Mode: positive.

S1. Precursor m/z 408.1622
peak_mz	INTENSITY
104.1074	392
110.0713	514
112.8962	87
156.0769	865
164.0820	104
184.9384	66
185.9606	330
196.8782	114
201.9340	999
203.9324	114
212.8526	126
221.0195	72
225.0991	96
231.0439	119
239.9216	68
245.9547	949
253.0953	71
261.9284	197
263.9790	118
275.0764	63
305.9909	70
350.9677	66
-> Low-mass fragments fit 156.0769 C6H10N3O2+, 110.0713 C5H8N3+, 104.1074 C5H14NO+. Often a marker: 110.0713 (histidine immonium), 104.1074 (choline); isomers are possible. No confident formula. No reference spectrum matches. RT 0.2 min.

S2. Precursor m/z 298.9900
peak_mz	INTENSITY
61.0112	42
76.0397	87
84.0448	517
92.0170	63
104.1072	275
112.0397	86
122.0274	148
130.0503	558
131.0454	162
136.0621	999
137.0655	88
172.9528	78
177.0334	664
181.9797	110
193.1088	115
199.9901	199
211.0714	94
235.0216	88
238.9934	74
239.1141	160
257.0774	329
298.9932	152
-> Low-mass fragments fit 84.0448 C4H6NO+, 76.0397 C2H6NO2+. Often a marker: 84.0448 (glutamate or glutamine fragment); isomers are possible. No confident formula. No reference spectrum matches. RT 0.3 min.

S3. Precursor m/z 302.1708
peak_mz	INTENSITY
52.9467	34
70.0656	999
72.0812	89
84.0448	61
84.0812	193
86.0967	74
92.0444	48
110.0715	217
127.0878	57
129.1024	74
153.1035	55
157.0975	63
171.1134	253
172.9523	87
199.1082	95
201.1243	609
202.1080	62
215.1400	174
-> Fragment formulas: 201.1243 C9H17N2O3+, 171.1134 C8H15N2O2+, 110.0715 C5H8N3+, 70.0656 C4H8N+. Likely formula C13H23N3O5 ([M+H]+, ion C13H24N3O5+). RT 0.5 min.

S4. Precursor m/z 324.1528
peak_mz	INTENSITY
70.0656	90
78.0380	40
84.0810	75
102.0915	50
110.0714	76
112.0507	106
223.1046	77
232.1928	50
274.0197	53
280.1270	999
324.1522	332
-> Likely formula C13H23N3O5 ([M+Na]+, ion C13H23N3NaO5+). RT 0.5 min.
Possible structures for C13H23N3O5 [M+Na]+ (probability): CC(O)C(N)C(=O)N1CCCC1C(=O)NCCCC(=O)O (in silico), p=0.07 | COC(=O)C(C)NC(=O)C1CCCN1C(=O)C(N)C(C)O (in silico), p=0.04 | other, p=0.89

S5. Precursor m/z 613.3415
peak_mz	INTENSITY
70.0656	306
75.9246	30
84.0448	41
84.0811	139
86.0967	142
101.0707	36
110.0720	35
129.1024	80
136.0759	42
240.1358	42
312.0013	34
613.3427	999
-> Low-mass fragments fit 86.0967 C5H12N+, 84.0811 C5H10N+, 70.0656 C4H8N+. Often a marker: 86.0967 (leucine or isoleucine immonium), 84.0811 (lysine or pipecolate immonium), 70.0656 (proline immonium); isomers are possible. No confident formula. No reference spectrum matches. RT 3.0 min.

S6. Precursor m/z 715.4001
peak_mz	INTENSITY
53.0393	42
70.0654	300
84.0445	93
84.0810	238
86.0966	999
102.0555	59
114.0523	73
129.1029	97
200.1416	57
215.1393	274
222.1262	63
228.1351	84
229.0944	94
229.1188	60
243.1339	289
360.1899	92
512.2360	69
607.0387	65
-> Low-mass fragments fit 86.0966 C5H12N+, 84.0810 C5H10N+, 70.0654 C4H8N+. Often a marker: 86.0966 (leucine or isoleucine immonium), 84.0810 (lysine or pipecolate immonium), 70.0654 (proline immonium); isomers are possible. No confident formula. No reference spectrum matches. RT 3.1 min.

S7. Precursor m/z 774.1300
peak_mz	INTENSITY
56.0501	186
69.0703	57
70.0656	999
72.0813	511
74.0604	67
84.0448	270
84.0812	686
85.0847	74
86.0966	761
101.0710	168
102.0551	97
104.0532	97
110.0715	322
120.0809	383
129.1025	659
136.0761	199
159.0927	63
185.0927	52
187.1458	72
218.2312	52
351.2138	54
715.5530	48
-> Low-mass fragments fit 86.0966 C5H12N+, 84.0812 C5H10N+, 70.0656 C4H8N+. Often a marker: 86.0966 (leucine or isoleucine immonium), 84.0812 (lysine or pipecolate immonium), 70.0656 (proline immonium); isomers are possible. No confident formula. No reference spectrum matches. RT 3.9 min.

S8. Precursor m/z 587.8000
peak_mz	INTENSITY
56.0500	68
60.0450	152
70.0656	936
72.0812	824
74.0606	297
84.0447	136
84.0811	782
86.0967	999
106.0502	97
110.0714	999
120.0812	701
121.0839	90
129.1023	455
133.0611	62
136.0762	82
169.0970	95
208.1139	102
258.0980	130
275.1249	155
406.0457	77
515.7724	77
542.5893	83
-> Low-mass fragments fit 110.0714 C5H8N3+, 86.0967 C5H12N+, 70.0656 C4H8N+. Often a marker: 110.0714 (histidine immonium), 86.0967 (leucine or isoleucine immonium), 70.0656 (proline immonium); isomers are possible. No confident formula. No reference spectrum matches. RT 3.9 min.

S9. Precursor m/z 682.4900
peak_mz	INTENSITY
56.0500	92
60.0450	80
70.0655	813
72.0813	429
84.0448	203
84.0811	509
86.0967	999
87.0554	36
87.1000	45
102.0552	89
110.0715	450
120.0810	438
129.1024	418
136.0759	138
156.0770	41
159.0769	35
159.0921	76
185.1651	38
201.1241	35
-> Low-mass fragments fit 86.0967 C5H12N+, 84.0811 C5H10N+, 70.0655 C4H8N+. Often a marker: 86.0967 (leucine or isoleucine immonium), 84.0811 (lysine or pipecolate immonium), 70.0655 (proline immonium); isomers are possible. No confident formula. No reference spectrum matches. RT 4.1 min.

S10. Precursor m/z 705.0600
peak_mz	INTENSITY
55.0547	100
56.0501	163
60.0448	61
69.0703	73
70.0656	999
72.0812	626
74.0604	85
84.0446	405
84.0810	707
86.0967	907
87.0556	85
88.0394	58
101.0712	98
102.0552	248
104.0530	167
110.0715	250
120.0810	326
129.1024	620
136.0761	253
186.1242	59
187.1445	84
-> Low-mass fragments fit 86.0967 C5H12N+, 84.0810 C5H10N+, 70.0656 C4H8N+. Often a marker: 86.0967 (leucine or isoleucine immonium), 84.0810 (lysine or pipecolate immonium), 70.0656 (proline immonium); isomers are possible. No confident formula. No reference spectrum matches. RT 4.3 min.

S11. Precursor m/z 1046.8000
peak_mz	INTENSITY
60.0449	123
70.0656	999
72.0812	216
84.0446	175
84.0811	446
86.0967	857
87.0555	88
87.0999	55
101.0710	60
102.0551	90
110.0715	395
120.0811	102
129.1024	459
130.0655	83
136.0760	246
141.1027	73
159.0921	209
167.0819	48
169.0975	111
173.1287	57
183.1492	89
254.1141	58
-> Low-mass fragments fit 129.1024 C6H13N2O+, 86.0967 C5H12N+, 70.0656 C4H8N+. Often a marker: 86.0967 (leucine or isoleucine immonium), 70.0656 (proline immonium); isomers are possible. No confident formula. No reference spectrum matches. RT 4.5 min.

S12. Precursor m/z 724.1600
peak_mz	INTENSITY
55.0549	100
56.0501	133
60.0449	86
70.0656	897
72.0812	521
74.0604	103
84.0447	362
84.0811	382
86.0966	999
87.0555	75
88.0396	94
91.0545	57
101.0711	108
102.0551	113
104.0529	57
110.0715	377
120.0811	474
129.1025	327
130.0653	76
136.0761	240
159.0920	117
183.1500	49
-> Low-mass fragments fit 86.0966 C5H12N+, 72.0812 C4H10N+, 70.0656 C4H8N+. Often a marker: 86.0966 (leucine or isoleucine immonium), 70.0656 (proline immonium); isomers are possible. No confident formula. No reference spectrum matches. RT 4.8 min.

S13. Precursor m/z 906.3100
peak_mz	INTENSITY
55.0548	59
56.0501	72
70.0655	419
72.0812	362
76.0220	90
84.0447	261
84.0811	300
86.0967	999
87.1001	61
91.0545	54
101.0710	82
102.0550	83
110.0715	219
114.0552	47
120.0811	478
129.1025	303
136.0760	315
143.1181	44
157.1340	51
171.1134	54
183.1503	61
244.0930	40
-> Low-mass fragments fit 120.0811 C8H10N+, 86.0967 C5H12N+, 70.0655 C4H8N+. Often a marker: 120.0811 (phenylalanine immonium), 86.0967 (leucine or isoleucine immonium), 70.0655 (proline immonium); isomers are possible. No confident formula. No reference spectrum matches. RT 5.4 min.

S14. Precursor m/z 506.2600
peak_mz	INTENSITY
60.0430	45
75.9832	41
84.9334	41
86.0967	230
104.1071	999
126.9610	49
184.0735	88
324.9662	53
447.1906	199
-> Low-mass fragments fit 104.1071 C5H14NO+, 86.0967 C5H12N+. Often a marker: 104.1071 (choline); isomers are possible. No confident formula. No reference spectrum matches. RT 5.6 min.

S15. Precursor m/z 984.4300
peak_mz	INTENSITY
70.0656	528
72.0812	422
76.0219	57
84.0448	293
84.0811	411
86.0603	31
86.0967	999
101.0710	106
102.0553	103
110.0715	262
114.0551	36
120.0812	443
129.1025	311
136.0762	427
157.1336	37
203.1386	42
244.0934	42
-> Low-mass fragments fit 120.0812 C8H10N+, 86.0967 C5H12N+, 70.0656 C4H8N+. Often a marker: 120.0812 (phenylalanine immonium), 86.0967 (leucine or isoleucine immonium), 70.0656 (proline immonium); isomers are possible. No confident formula. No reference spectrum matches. RT 5.7 min.

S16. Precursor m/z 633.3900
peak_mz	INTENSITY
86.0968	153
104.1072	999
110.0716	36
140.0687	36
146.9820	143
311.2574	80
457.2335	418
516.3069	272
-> Low-mass fragments fit 104.1072 C5H14NO+, 86.0968 C5H12N+. Often a marker: 104.1072 (choline), 86.0968 (leucine or isoleucine immonium); isomers are possible. No confident formula. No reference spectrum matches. RT 5.8 min.

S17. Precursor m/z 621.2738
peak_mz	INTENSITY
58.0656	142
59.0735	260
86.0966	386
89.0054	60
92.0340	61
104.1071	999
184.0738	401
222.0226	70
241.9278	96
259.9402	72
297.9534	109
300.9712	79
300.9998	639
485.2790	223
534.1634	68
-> Low-mass fragments fit 104.1071 C5H14NO+, 86.0966 C5H12N+, 58.0656 C3H8N+. Often a marker: 104.1071 (choline); isomers are possible. No confident formula. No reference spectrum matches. RT 6.4 min.

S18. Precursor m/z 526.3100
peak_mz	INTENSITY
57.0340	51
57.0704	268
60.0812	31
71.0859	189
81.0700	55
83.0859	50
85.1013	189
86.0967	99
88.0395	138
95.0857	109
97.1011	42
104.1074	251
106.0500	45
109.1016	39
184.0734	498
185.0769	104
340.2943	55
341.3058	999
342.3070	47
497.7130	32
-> Low-mass fragments fit 104.1074 C5H14NO+, 71.0859 C5H11+, 57.0704 C4H9+. Often a marker: 104.1074 (choline); isomers are possible. No confident formula. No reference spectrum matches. RT 6.7 min.

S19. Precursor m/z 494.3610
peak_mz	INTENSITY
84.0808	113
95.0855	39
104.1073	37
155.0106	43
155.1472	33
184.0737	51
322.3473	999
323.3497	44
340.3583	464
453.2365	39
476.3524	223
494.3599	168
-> Precursor loses H2O to 476.3524. Probably LPE O-20:1, C25H52NO6P, as [M+H]+. RT 7.6 min.

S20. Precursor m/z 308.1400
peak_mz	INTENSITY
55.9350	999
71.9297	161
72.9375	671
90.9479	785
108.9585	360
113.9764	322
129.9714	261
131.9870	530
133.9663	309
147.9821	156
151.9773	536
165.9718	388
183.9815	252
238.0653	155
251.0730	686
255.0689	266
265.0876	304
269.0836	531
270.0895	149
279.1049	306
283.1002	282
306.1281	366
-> Reads as iron adduct ion (FeC12H27N3ONa+). RT 7.6 min.

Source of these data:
Sample origin: Mus musculus
Mass spectrometer: Q Exactive
Preparation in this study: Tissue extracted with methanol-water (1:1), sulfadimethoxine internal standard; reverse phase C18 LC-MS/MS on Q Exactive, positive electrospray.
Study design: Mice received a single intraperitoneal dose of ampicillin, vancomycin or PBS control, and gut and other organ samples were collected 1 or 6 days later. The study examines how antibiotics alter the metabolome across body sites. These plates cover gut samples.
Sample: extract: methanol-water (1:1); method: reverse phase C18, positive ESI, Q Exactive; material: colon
Data set: ABX 3D Mouse Plates 1-16
